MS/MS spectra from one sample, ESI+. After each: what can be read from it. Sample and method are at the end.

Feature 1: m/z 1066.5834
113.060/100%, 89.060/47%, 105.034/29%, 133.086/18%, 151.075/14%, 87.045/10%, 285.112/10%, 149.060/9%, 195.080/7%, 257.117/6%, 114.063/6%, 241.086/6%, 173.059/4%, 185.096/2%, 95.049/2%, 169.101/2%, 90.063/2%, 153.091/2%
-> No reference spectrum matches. Formula: undetermined. By mass alone: 89.060 C4H9O2+, 87.045 C4H7O2+. Commonly read as 89.060 (polyethylene glycol unit), though other structures fit. It comes off at 15.7 min.

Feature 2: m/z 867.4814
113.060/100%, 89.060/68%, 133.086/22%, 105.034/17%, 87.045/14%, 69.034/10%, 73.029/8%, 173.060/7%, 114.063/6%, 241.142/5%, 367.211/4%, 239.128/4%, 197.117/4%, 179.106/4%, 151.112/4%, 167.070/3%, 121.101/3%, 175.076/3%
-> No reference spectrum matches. Formula: undetermined. By mass alone: 89.060 C4H9O2+, 87.045 C4H7O2+, 73.029 C3H5O2+. Commonly read as 89.060 (polyethylene glycol unit), though other structures fit. It comes off at 15.7 min.

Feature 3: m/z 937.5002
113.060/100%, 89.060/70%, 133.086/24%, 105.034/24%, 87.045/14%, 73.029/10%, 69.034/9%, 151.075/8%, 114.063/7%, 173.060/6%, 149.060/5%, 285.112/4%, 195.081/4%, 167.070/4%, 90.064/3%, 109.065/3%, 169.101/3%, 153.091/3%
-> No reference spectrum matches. Formula: undetermined. By mass alone: 89.060 C4H9O2+, 87.045 C4H7O2+, 73.029 C3H5O2+. Commonly read as 89.060 (polyethylene glycol unit), though other structures fit. It comes off at 15.7 min.

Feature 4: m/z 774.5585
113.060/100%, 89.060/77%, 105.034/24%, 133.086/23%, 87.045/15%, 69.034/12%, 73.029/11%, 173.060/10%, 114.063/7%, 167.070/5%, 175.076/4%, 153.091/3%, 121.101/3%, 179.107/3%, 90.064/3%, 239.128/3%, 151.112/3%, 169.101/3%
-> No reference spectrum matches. Formula: undetermined. By mass alone: 89.060 C4H9O2+, 87.045 C4H7O2+, 73.029 C3H5O2+. Commonly read as 89.060 (polyethylene glycol unit), though other structures fit. It comes off at 15.7 min.

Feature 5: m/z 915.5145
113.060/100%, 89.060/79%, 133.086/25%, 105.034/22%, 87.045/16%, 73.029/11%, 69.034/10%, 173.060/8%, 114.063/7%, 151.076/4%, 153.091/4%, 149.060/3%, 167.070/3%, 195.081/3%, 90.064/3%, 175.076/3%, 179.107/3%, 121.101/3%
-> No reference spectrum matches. Formula: undetermined. By mass alone: 89.060 C4H9O2+, 87.045 C4H7O2+, 73.029 C3H5O2+. Commonly read as 89.060 (polyethylene glycol unit), though other structures fit. It comes off at 15.7 min.

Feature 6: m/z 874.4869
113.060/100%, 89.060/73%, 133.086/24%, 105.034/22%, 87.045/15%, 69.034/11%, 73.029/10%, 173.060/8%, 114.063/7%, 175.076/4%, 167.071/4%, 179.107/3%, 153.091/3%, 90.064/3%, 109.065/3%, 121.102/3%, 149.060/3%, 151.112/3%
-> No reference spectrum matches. Formula: undetermined. By mass alone: 89.060 C4H9O2+, 87.045 C4H7O2+, 73.029 C3H5O2+. Commonly read as 89.060 (polyethylene glycol unit), though other structures fit. It comes off at 15.7 min.

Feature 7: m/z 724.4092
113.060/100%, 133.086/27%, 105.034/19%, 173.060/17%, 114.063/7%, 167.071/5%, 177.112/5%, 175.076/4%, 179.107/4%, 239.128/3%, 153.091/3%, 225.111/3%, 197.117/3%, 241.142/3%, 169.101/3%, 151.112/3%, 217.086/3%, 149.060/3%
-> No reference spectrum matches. Ranked ion formulas (unconfirmed): C34H62NO15+ (92% of fragment height). It comes off at 15.7 min.

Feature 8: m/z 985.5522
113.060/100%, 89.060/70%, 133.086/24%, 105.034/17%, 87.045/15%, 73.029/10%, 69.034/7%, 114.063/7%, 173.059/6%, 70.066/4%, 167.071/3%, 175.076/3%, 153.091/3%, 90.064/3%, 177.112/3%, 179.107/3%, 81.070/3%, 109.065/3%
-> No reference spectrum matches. Formula: undetermined. By mass alone: 89.060 C4H9O2+, 87.045 C4H7O2+, 73.029 C3H5O2+. Commonly read as 89.060 (polyethylene glycol unit), though other structures fit. It comes off at 15.7 min.

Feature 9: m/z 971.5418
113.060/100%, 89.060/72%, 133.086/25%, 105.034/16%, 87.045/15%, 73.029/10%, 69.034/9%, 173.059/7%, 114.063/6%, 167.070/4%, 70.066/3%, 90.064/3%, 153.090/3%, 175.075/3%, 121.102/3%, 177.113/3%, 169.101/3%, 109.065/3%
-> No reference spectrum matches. Formula: undetermined. By mass alone: 89.060 C4H9O2+, 87.045 C4H7O2+, 73.029 C3H5O2+. Commonly read as 89.060 (polyethylene glycol unit), though other structures fit. It comes off at 15.7 min.

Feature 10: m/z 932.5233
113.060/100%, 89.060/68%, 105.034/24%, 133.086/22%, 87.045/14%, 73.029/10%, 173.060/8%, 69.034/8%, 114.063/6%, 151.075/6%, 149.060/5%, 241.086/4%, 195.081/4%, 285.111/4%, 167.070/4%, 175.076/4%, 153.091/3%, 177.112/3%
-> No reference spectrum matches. Formula: undetermined. By mass alone: 89.060 C4H9O2+, 87.045 C4H7O2+, 73.029 C3H5O2+. Commonly read as 89.060 (polyethylene glycol unit), though other structures fit. It comes off at 15.8 min.

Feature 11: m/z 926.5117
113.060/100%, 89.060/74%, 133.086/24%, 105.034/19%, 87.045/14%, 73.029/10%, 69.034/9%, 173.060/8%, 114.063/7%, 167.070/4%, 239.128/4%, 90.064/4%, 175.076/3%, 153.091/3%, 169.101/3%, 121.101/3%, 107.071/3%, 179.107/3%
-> Ion formula probably C47H76NO17+. It comes off at 15.8 min.
Fragment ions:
  69.034 C4H5O+
  73.029 C3H5O2+
  87.045 C4H7O2+
  89.060 C4H9O2+
  105.034 C7H5O+
  113.060 C6H9O2+
  167.070 C9H11O3+

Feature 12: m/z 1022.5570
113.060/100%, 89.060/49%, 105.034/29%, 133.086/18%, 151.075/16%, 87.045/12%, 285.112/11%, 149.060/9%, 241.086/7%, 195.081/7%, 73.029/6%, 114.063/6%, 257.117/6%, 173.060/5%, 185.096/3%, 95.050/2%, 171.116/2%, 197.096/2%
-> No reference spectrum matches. Formula: undetermined. By mass alone: 89.060 C4H9O2+, 87.045 C4H7O2+, 73.029 C3H5O2+. Commonly read as 89.060 (polyethylene glycol unit), though other structures fit. It comes off at 15.8 min.

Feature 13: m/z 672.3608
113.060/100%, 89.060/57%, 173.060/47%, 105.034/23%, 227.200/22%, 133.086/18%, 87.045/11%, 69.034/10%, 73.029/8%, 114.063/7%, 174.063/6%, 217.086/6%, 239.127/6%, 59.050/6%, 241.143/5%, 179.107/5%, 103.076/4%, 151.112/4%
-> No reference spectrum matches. Ranked ion formulas (unconfirmed): C33H54NO13+ (90% of fragment height). By mass alone: 89.060 C4H9O2+, 87.045 C4H7O2+, 73.029 C3H5O2+, 59.050 C3H7O+. Commonly read as 89.060 (polyethylene glycol unit), though other structures fit. It comes off at 15.8 min.

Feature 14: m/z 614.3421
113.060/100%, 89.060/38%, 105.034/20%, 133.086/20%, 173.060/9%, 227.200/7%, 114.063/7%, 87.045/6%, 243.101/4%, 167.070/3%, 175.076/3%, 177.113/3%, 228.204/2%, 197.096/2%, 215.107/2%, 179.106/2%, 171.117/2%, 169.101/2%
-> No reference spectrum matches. Ranked ion formulas (unconfirmed): C27H52NO14+ (90% of fragment height). By mass alone: 89.060 C4H9O2+, 87.045 C4H7O2+. Commonly read as 89.060 (polyethylene glycol unit), though other structures fit. It comes off at 15.8 min.

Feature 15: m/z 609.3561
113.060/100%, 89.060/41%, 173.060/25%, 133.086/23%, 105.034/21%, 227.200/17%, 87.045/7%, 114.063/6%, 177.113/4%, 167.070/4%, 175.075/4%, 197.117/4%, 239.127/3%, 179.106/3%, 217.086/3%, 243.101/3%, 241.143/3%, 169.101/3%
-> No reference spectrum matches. Formula: undetermined. By mass alone: 89.060 C4H9O2+, 87.045 C4H7O2+. Commonly read as 89.060 (polyethylene glycol unit), though other structures fit. It comes off at 15.8 min.

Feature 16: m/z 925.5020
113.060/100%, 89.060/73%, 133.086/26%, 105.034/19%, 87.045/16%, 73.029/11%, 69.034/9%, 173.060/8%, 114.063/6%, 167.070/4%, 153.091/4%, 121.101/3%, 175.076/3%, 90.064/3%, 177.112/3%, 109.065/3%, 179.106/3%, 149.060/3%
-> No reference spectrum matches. Formula: undetermined. By mass alone: 89.060 C4H9O2+, 87.045 C4H7O2+, 73.029 C3H5O2+. Commonly read as 89.060 (polyethylene glycol unit), though other structures fit. It comes off at 15.8 min.

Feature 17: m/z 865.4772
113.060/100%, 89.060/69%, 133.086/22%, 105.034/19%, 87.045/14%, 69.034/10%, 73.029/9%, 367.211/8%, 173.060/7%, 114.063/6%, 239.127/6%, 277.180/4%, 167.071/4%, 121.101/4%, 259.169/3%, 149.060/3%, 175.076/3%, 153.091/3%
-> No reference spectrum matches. Formula: undetermined. By mass alone: 89.060 C4H9O2+, 87.045 C4H7O2+, 73.029 C3H5O2+. Commonly read as 89.060 (polyethylene glycol unit), though other structures fit. It comes off at 15.8 min.

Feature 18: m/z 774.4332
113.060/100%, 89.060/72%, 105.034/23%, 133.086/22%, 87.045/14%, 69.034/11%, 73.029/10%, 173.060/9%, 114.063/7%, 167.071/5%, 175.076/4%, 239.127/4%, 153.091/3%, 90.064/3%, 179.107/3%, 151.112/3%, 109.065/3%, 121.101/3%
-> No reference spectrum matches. Formula: undetermined. By mass alone: 89.060 C4H9O2+, 87.045 C4H7O2+, 73.029 C3H5O2+. Commonly read as 89.060 (polyethylene glycol unit), though other structures fit. It comes off at 15.8 min.

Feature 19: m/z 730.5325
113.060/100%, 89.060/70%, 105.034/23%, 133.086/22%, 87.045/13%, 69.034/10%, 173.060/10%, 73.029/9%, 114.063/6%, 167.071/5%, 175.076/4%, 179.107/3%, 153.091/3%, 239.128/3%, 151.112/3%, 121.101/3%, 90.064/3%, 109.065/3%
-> Ion formula probably C36H76NO13+. The call may need more than this one scan. It comes off at 15.8 min.
Structure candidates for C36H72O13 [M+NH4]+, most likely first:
  10% CC(O)COC(C)COC(C)COC(C)COC(C)COC(C)COC(C)COC(C)COC(C)COC(C)COC(C)COCC1CO1 (in silico)
  90% other
Fragment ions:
  69.034 C4H5O+
  73.029 C3H5O2+
  87.045 C4H7O2+
  89.060 C4H9O2+
  105.034 C7H5O+
  113.060 C6H9O2+
  167.071 C9H11O3+

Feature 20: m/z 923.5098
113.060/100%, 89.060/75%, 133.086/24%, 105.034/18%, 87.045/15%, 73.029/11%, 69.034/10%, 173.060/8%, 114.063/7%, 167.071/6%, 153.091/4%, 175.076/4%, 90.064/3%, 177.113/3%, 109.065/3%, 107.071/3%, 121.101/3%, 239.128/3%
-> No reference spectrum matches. Formula: undetermined. By mass alone: 89.060 C4H9O2+, 87.045 C4H7O2+, 73.029 C3H5O2+. Commonly read as 89.060 (polyethylene glycol unit), though other structures fit. It comes off at 15.8 min.

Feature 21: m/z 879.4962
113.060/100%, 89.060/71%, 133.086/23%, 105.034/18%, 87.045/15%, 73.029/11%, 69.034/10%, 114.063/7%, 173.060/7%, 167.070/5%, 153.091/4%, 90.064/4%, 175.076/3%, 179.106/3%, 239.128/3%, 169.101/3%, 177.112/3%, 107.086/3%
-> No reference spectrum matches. Formula: undetermined. By mass alone: 89.060 C4H9O2+, 87.045 C4H7O2+, 73.029 C3H5O2+. Commonly read as 89.060 (polyethylene glycol unit), though other structures fit. It comes off at 15.8 min.

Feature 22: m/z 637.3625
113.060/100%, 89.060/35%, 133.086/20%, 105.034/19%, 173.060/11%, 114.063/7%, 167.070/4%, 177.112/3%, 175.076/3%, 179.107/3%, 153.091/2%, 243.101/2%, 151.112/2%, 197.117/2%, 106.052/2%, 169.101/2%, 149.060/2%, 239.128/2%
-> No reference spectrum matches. Ranked ion formulas (unconfirmed): C34H53O11+ (92% of fragment height). By mass alone: 89.060 C4H9O2+. Commonly read as 89.060 (polyethylene glycol unit), though other structures fit. It comes off at 15.8 min.

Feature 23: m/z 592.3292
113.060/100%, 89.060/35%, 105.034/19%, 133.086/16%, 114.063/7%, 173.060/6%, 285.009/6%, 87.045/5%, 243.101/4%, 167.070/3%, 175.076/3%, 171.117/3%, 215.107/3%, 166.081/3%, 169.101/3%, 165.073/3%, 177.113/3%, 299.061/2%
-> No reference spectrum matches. Ranked ion formulas (unconfirmed): C32H50NO7S+ (95% of fragment height). By mass alone: 89.060 C4H9O2+, 87.045 C4H7O2+. Commonly read as 89.060 (polyethylene glycol unit), though other structures fit. It comes off at 15.8 min.

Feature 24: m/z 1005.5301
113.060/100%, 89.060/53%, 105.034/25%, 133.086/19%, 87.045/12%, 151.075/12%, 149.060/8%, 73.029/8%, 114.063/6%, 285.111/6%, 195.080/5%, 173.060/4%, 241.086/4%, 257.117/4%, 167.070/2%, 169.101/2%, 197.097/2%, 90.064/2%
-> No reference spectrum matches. Formula: undetermined. By mass alone: 89.060 C4H9O2+, 87.045 C4H7O2+, 73.029 C3H5O2+. Commonly read as 89.060 (polyethylene glycol unit), though other structures fit. It comes off at 15.8 min.

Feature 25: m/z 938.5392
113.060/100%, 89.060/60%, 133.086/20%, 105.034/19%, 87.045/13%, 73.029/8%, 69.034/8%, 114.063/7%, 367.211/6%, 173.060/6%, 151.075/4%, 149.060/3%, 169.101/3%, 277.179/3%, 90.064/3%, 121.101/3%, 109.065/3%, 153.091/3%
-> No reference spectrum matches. Formula: undetermined. By mass alone: 89.060 C4H9O2+, 87.045 C4H7O2+, 73.029 C3H5O2+. Commonly read as 89.060 (polyethylene glycol unit), though other structures fit. It comes off at 15.8 min.

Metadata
Species: Theonella swinhoei
Mass spectrometer: Q Exactive
This injection: strain: yellow chemotype
Project: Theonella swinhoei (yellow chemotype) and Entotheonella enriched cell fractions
